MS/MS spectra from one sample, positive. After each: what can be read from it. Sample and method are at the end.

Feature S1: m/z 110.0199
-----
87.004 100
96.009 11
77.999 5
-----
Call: Reads as magnesium adduct ion (MgC2H4N3O+). Estimated probability 0.92. Observed at 5.6 min.

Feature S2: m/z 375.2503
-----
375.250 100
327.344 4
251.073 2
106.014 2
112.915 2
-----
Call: The ion is C21H36NaO4+. Another ion of the same compound would help confirm this. Observed at 5.7 min.

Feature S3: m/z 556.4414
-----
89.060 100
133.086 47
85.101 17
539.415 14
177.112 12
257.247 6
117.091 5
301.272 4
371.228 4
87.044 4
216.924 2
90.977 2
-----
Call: [M+NH4]+ of C28H58O9; a weak lead is Octaethylene glycol monododecyl ether, CCCCCCCCCCCCOCCOCCOCCOCCOCCOCCOCCOCCO or something close to it. Likely class: Organooxygen compounds. Estimated probability 0.58. Observed at 5.7 min.
Assigned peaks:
m/z 85.101 C6H13+
m/z 87.044 C4H7O2+
m/z 89.060 C4H9O2+
m/z 117.091 C6H13O2+
m/z 133.086 C6H13O3+
m/z 177.112 C8H17O4+
m/z 257.247 C16H33O2+
m/z 371.228 C16H35O9+
m/z 539.415 C28H59O9+
Chance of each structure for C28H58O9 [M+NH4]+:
Octaethylene glycol monododecyl ether, CCCCCCCCCCCCOCCOCCOCCOCCOCCOCCOCCOCCO 0.58
other 0.42

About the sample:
Organism or sample type: Homo sapiens
Instrument: Q Exactive
Preparation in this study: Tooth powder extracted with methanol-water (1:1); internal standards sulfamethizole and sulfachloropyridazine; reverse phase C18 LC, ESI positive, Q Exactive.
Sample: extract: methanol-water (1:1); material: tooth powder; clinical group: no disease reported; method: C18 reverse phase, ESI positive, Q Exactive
Data set: phase2 1000 teeth
Tags: Teeth, Stains
Accession: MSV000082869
